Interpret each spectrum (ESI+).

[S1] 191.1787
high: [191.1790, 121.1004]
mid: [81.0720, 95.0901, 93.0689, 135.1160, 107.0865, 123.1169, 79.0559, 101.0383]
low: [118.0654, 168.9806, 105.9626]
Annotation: Ion formula C14H23+; adduct and structure open. May be an in-source fragment. Observed at 5.4 min.

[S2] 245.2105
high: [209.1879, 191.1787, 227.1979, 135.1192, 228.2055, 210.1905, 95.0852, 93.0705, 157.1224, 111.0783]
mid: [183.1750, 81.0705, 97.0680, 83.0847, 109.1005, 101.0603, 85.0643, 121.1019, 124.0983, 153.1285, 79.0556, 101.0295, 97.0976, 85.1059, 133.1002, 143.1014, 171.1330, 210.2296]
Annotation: Ion formula C14H29O3+; adduct and structure open. Another ion of the same compound would help confirm this. Observed at 5.4 min.

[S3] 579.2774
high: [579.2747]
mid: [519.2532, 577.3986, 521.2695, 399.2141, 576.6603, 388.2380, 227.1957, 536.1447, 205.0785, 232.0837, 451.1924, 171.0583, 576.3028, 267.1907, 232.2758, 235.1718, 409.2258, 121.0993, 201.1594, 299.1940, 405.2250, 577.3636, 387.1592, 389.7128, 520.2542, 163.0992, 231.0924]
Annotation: Ion formula probably C28H44NaO11+. Observed at 5.5 min.

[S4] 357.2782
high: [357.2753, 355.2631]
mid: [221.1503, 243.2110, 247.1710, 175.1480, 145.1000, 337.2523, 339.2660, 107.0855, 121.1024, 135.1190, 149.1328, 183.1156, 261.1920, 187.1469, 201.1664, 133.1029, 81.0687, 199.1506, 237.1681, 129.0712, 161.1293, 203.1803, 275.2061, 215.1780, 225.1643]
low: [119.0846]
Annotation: Losses from the precursor: H2O to 339.2660. Low-mass fragments fit 149.1328 C11H17+, 145.1000 C11H13+, 119.0846 C9H11+, 107.0855 C8H11+. Formula: undetermined. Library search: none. Observed at 5.5 min.

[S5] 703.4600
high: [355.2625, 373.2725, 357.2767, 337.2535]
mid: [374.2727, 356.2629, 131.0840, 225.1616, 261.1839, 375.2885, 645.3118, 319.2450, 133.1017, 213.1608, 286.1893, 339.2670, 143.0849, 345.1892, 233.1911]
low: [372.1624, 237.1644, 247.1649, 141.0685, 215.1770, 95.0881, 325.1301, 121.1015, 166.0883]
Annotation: Low-mass fragments fit 143.0849 C11H11+, 133.1017 C10H13+. Formula: undetermined. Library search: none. Observed at 5.5 min.

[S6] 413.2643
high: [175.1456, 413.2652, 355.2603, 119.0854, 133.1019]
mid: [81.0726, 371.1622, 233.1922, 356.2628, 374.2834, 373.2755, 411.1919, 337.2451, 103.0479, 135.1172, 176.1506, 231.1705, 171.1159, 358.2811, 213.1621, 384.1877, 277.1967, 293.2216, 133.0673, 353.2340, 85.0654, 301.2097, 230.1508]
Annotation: Low-mass fragments fit 171.1159 C13H15+, 135.1172 C10H15+, 119.0854 C9H11+, 85.0654 C5H9O+. Formula: undetermined. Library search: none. Observed at 5.5 min.

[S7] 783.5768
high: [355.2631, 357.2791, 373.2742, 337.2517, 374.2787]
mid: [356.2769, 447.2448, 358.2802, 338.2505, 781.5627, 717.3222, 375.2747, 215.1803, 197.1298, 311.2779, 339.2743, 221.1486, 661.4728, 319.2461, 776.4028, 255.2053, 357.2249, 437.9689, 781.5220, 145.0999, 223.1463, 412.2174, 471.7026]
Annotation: Ion formula probably C48H79O8+. Confidence 0.75. Observed at 5.5 min.
Fragment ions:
  319.2461: C17H35O5+
  337.2517: C24H33O+
  355.2631: C24H35O2+
  357.2249: C19H33O6+
  357.2791: C24H37O2+
  373.2742: C24H37O3+
  375.2747: C20H39O6+

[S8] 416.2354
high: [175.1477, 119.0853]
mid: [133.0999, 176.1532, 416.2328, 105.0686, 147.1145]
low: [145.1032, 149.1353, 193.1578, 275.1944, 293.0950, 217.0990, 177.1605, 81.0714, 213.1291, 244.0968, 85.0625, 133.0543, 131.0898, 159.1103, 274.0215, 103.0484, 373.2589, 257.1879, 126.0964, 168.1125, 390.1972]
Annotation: Likely formula C23H33N3O2S ([M+H]+, ion C23H34N3O2S+). A better scan would help confirm this. Confidence 0.73. Observed at 5.5 min.
Chance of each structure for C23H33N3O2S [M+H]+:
  Cc1cc(C(C)(C)C)cc(C)c1CN1CCN(c2ccc(S(N)(=O)=O)cc2)CC1 0.12
  other 0.88
Fragment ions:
  119.0853: C9H11+
  133.0999: C10H13+
  175.1477: C13H19+
  416.2328: C23H34N3O2S+ precursor

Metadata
Source: Homo sapiens
Acquired on: maXis
Preparation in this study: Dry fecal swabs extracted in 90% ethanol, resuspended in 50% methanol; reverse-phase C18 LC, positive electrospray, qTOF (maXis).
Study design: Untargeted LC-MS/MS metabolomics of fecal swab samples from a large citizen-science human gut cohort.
Material: feces
Clinical group: unhealthy (not otherwise specified)
Extract: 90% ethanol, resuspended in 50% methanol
Dataset: AmericanGut3K dataset
